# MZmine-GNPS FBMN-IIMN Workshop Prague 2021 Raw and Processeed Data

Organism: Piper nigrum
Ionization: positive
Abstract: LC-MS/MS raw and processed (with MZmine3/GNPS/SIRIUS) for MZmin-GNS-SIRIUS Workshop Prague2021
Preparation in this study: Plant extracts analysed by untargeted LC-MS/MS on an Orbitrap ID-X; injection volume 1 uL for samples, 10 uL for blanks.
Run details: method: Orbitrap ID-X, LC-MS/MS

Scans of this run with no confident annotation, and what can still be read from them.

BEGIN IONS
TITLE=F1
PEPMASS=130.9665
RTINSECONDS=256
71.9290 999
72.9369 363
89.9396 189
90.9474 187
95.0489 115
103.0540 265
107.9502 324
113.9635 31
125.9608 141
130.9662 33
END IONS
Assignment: Likely inorganic or metal-containing ion. (p = 0.80)

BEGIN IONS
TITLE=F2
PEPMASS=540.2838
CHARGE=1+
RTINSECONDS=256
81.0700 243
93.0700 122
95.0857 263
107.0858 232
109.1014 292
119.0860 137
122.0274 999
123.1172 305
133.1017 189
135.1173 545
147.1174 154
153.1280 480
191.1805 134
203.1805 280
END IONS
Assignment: Fragments with one fitting formula: 109.1014 C8H13+, 107.0858 C8H11+, 95.0857 C7H11+, 93.0700 C7H9+, 81.0700 C6H9+.

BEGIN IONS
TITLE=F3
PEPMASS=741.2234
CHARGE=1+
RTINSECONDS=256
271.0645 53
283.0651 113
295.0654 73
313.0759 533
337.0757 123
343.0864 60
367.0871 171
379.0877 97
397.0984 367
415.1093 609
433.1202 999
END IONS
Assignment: Composition C33H41O19+; not identified further.

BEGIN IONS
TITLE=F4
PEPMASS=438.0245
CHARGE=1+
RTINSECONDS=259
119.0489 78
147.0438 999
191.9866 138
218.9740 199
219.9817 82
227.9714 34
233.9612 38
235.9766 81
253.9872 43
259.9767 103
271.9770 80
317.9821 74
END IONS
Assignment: Likely inorganic or metal-containing ion. (p = 0.80)

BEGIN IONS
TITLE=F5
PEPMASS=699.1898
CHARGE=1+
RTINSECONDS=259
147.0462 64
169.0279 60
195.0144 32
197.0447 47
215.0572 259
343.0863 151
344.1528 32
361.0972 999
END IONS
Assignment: Likely O=C(C=Cc1ccc(O)cc1)OC1CC(O)(C(=O)O)CC(O)C1O or a close isomer (C16H18O8, [2M+Na]+). Likely class: Organooxygen compounds. This ion alone may not settle the call. (p = 0.81).
Peak assignments: m/z 197.0447 C9H9O5+ | m/z 343.0863 C11H19O12+

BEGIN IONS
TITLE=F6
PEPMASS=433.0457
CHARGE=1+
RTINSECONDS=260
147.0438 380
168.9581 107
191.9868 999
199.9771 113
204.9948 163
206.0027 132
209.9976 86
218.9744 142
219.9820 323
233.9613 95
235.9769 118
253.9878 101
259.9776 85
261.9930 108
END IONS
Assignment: Likely metal adduct ion. (p = 0.61)

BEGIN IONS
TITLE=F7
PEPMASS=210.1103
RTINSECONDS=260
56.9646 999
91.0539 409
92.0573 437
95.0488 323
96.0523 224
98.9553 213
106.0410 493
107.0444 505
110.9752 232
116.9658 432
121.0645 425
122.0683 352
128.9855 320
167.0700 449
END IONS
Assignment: Best ion formula, uncertain: C9H17NNaO3+. This ion alone may not settle the call. Much of the strong signal is not assigned to this ion.

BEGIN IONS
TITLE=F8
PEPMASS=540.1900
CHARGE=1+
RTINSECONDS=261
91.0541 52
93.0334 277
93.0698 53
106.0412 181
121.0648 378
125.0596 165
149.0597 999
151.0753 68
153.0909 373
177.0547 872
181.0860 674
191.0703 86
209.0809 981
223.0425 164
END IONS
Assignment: Fragments with one fitting formula: 153.0909 C9H13O2+, 151.0753 C9H11O2+, 125.0596 C7H9O2+, 121.0648 C8H9O+, 93.0698 C7H9+, 93.0334 C6H5O+, 91.0541 C7H7+. Tentative formulas, best first: C25H34NO10S+ (score 0.28, explains 100%); C19H35NNaO15+ (score 0.18, explains 100%).

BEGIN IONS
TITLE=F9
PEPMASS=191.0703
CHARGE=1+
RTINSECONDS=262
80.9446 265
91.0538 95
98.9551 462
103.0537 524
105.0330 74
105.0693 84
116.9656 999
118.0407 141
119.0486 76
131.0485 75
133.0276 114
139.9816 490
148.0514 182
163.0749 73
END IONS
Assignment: Best ion formula, uncertain: C11H11O3+. Much of the strong signal is not assigned to this ion.

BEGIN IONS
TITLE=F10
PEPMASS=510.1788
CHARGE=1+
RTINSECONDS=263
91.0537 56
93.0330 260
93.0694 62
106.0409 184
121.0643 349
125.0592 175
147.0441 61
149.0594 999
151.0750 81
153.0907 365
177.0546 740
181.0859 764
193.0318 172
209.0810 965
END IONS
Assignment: Best ion formula, uncertain: C24H32NO9S+. A better scan would help confirm this. (p = 0.74).
Peak assignments: m/z 91.0537 C7H7+ | m/z 93.0330 C6H5O+ | m/z 93.0694 C7H9+ | m/z 106.0409 C7H6O+• | m/z 121.0643 C8H9O+ | m/z 125.0592 C7H9O2+ | m/z 147.0441 C9H7O2+ | m/z 149.0594 C9H9O2+ | m/z 151.0750 C9H11O2+ | m/z 153.0907 C9H13O2+ | m/z 177.0546 C10H9O3+ | m/z 181.0859 C10H13O3+ | m/z 193.0318 C10H9O2S+ | m/z 209.0810 C11H13O4+

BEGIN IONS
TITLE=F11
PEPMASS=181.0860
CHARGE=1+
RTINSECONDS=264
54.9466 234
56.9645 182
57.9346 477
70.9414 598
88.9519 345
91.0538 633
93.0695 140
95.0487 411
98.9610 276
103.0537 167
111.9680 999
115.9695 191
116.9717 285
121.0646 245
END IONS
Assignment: Best ion formula, uncertain: C10H13O3+. This ion alone may not settle the call. Much of the strong signal is not assigned to this ion.

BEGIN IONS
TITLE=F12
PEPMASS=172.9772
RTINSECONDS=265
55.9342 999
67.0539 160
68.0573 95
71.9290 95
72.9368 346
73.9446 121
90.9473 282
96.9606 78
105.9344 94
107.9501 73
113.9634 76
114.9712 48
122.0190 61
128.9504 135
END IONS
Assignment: Likely inorganic or metal-containing ion. (p = 0.80)

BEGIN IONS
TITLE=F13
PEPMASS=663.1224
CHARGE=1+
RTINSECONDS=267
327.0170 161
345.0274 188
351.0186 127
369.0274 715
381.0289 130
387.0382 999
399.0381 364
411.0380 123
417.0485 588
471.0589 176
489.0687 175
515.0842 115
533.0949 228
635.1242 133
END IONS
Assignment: Mass differences fit CO to 635.1242. Tentative formulas, best first: C20H32NaO23+ (score 0.16, explains 100%); C26H31O18S+ (score 0.12, explains 100%).

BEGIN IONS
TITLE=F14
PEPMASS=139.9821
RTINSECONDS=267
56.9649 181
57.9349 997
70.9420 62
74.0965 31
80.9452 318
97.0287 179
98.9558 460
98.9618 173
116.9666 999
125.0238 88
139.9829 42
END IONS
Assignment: Likely inorganic or metal-containing ion. (p = 0.80)

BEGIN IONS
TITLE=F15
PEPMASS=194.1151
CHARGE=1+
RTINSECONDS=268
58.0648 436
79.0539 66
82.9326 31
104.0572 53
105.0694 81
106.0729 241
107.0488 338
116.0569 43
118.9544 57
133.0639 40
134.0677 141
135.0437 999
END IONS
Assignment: Composition C9H17NNaO2+; not identified further. This ion alone may not settle the call. Much of the strong signal is not assigned to this ion.
